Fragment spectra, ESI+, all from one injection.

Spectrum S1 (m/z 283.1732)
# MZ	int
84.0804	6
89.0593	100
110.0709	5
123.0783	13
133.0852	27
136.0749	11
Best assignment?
Candidate ion formulas, none certain: C12H27O7+, score 0.17. By mass alone: 89.0593 C4H9O2+, 84.0804 C5H10N+. RT = 39 s CE 27.

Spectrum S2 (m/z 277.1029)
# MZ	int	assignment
84.0438	1	C4H6NO+
84.0804	4	C5H10N+
93.0695	2	C7H9+
93.1171	1
104.1064	3	C5H14NO+
105.0693	1	C8H9+
107.0852	1	C8H11+
115.0383	1	C5H7O3+
118.0856	10	C5H12NO2+
120.0800	3	C8H10N+
130.0488	2	C5H8NO3+
130.0852	1	C6H12NO2+
132.0648	1	C5H10NO3+
148.0595	1	C5H10NO4+
160.0357	3
160.1072	6
166.0854	2	C9H12NO2+
197.1396	1
213.0856	1	C9H13N2O4+ loss of CH2O2 + H2O
218.0799	1
277.1029	100	C10H17N2O7+ (precursor)
What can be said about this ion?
Tentative composition C10H17N2O7+. The call may need more than this one scan. RT = 37 s CE 27.
Possible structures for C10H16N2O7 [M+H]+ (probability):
  0.23 .gamma.-Glutamyl-L-glutamic Acid, NC(CCC(=O)NC(CCC(=O)O)C(=O)O)C(=O)O
  0.04 Glu-glu, NC(CCC(=O)O)C(=O)NC(CCC(=O)O)C(=O)O
  0.73 other

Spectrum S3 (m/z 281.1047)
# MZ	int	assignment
81.0441	4	C4H5N2+
84.0803	8	C5H10N+
95.0599	8	C5H7N2+
104.1064	9
105.1097	13
107.0596	4	C6H7N2+
110.0707	16	C5H8N3+
112.8948	4
120.0799	6	C8H10N+
122.0706	48	C6H8N3+
123.0784	100
136.0749	10	C8H10NO+
165.0761	15	C7H9N4O+
221.0170	16
222.0203	23
281.1049	69	C12H17N4O2S+ (precursor)
What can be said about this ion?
Tentative composition C12H17N4O2S+. RT = 38 s CE 27.
Possible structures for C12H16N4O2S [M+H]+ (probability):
  0.44 Cc1ncc(Cn2c(C)c(CCO)sc2=O)c(N)n1
  0.56 other

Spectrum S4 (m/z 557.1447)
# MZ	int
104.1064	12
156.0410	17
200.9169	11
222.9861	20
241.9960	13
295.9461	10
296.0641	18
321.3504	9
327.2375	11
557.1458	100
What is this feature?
C19H34KO16+; most likely C19H34O16 as [M+K]+. No structure assigned. Another ion of the same compound would help confirm this. RT = 39 s CE 27.

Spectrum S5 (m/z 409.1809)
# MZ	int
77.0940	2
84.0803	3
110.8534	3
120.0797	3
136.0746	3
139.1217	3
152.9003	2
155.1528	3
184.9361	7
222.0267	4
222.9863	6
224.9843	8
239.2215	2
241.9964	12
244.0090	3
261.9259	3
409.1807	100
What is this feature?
By mass alone: 155.1528 C9H19N2+, 84.0803 C5H10N+. RT = 40 s CE 27.

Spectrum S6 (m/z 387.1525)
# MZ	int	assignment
84.0804	13	C5H10N+
86.0960	13	C5H12N+
104.1062	6	C5H14NO+
118.0856	31	C5H12NO2+
123.0433	21	C7H7O2+
135.0430	8	C8H7O2+
137.0589	5	C8H9O2+
147.0758	4	C5H11N2O3+
150.0540	100	C8H8NO2+
151.0621	14
152.0696	66	C8H10NO2+
155.0807	7	C7H11N2O2+
175.1177	14
184.0727	6
185.1637	7
187.1070	6	C8H15N2O3+
192.0642	74	C10H10NO3+
193.0720	51
194.0799	45	C10H12NO3+
196.0956	14	C10H14NO3+
206.0797	5	C11H12NO3+
229.1533	6
269.0788	46	C16H13O4+
270.1907	30
286.1059	9	C16H16NO4+
311.0891	5	C18H15O5+ loss of C2H8N2O
328.1157	49	C18H18NO5+ loss of C2H5NO
345.1425	6	C18H21N2O5+ loss of C2H2O
Identity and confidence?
Tentatively N-Acetyldopamine dimer-3, CC(=O)NCCc1ccc2c(c1)OC(NC(C)=O)C(c1ccc(O)c(O)c1)O2 or a related isomer (C20H22N2O6, [M+H]+). Likely class: Benzodioxanes. RT = 37 s CE 27.
Possible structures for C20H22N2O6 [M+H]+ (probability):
  0.38 N-Acetyldopamine dimer-3, CC(=O)NCCc1ccc2c(c1)OC(NC(C)=O)C(c1ccc(O)c(O)c1)O2
  0.35 N-Acetyldopamine dimer-1, CC(=O)NCCc1ccc2c(c1)OC(c1ccc(O)c(O)c1)C(NC(C)=O)O2
  0.27 other

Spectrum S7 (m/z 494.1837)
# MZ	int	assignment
85.0280	11	C4H5O2+
127.0382	8	C6H7O3+
145.0487	9	C6H9O4+
153.0536	100	C8H9O3+
What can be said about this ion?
C20H32NO13+; most likely C20H28O13 as [M+NH4]+. No structure assigned. A better scan would help confirm this. RT = 37 s CE 27.

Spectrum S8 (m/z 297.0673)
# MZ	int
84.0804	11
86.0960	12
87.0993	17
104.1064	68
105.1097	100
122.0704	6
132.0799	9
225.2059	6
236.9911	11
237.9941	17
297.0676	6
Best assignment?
Tentative composition C8H20KNO6P+. The selected precursor is its M+1 isotope peak. RT = 39 s CE 27.

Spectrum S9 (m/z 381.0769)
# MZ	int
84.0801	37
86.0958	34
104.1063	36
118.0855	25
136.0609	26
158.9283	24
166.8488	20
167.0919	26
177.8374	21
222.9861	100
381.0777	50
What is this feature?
Candidate ion formulas, none certain: C12H17N2O12+, score 0.19. By mass alone: 118.0855 C5H12NO2+, 104.1063 C5H14NO+, 86.0958 C5H12N+, 84.0801 C5H10N+. RT = 39 s CE 27.

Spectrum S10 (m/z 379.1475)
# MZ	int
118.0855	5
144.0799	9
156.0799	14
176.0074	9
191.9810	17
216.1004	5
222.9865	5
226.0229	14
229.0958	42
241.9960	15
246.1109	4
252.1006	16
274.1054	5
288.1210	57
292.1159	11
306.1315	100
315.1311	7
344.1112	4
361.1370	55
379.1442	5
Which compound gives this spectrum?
Candidate ion formulas, none certain: C18H23N2O7+, score 0.48; C19H27N2O2S2+, score 0.08. Precursor loses H2O to 361.1370. RT = 39 s CE 27.

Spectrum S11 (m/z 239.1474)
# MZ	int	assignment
89.0593	100	C4H9O2+ (piece *CCOCCO)
133.0851	18	C6H13O3+ (piece *CCOCCOCCO)
What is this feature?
[M+H]+ of C10H22O6, probably pentaethylene glycol, OCCOCCOCCOCCOCCO. Likely class: Organooxygen compounds. RT = 40 s CE 27.
Possible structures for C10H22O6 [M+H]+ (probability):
  0.89 pentaethylene glycol, OCCOCCOCCOCCOCCO
  0.11 other

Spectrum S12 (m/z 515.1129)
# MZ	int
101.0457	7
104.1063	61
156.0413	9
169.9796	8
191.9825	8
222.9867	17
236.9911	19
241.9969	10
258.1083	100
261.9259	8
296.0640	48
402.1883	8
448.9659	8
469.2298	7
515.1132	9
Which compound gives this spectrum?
Tentative composition C20H28KO13+. Another ion of the same compound would help confirm this. RT = 40 s CE 27.

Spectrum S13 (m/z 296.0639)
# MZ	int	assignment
86.0960	17	C5H12N+
104.1065	100	C5H14NO+ choline
236.9909	16	C5H11KO6P+ (piece *CCOP(=O)([O-])OCC(O)CO)
296.0641	5	C8H20KNO6P+ (precursor)
What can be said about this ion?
[M+K]+ of C8H20NO6P, probably Glycero-3-phosphocholine, C[N+](C)(C)CCOP(=O)([O-])OCC(O)CO. Likely class: Glycerophospholipids. RT = 36 s CE 27.
Possible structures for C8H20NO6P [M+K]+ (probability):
  0.87 Glycero-3-phosphocholine, C[N+](C)(C)CCOP(=O)([O-])OCC(O)CO
  0.13 other

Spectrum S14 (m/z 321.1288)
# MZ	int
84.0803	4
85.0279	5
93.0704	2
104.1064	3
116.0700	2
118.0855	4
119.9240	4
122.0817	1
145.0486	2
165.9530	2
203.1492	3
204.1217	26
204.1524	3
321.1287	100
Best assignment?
Candidate ion formulas, none certain: C12H21N2O8+, score 0.35. By mass alone: 118.0855 C5H12NO2+, 116.0700 C5H10NO2+, 104.1064 C5H14NO+, 93.0704 C7H9+, 84.0803 C5H10N+. RT = 39 s CE 27.

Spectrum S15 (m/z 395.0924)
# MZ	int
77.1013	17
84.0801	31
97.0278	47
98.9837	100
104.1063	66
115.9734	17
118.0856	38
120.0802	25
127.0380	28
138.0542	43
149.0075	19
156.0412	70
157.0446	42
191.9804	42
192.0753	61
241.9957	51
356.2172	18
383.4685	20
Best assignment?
By mass alone: 118.0856 C5H12NO2+, 104.1063 C5H14NO+, 84.0801 C5H10N+. RT = 38 s CE 27.

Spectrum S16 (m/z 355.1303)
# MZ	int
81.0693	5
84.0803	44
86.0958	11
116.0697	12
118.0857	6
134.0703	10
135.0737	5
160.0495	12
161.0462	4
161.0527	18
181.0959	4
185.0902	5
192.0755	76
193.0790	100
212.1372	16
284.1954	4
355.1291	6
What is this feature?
Precursor loses C6H10O5 to 193.0790. By mass alone: 118.0857 C5H12NO2+, 116.0697 C5H10NO2+, 86.0958 C5H12N+, 84.0803 C5H10N+. RT = 38 s CE 27.

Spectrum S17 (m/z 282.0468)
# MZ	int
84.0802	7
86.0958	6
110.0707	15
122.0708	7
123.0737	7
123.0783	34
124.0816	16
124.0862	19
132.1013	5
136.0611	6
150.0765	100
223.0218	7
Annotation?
Unassigned. RT = 39 s CE 27.

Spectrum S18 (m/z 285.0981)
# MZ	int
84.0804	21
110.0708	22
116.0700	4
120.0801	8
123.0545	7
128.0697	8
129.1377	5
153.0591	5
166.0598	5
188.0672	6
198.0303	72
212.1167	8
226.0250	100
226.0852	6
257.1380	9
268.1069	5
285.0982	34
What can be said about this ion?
Candidate ion formulas, none certain: C12H18N2O4P+, score 0.15. Precursor loses C3H9N to 226.0250. By mass alone: 84.0804 C5H10N+. RT = 40 s CE 27.

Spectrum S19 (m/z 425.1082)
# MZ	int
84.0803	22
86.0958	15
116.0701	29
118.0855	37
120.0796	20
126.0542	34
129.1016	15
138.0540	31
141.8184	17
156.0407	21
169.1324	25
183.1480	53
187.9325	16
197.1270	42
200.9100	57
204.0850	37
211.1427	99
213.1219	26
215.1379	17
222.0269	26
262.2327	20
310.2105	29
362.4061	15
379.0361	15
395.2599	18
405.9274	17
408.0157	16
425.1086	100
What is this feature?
Tentative composition C20H22KN2O6+. Another ion of the same compound would help confirm this. RT = 40 s CE 27.

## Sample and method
Source: Helicoverpa armigera
MS platform: Thermo Fusion Tribrid Orbitrap
Method: positive mode
Material: whole larvae
Treatment: artificial diet (control)
Medium: artificial diet
Time: mid response (12-24 h)
Run details: sample source: Mid
Study: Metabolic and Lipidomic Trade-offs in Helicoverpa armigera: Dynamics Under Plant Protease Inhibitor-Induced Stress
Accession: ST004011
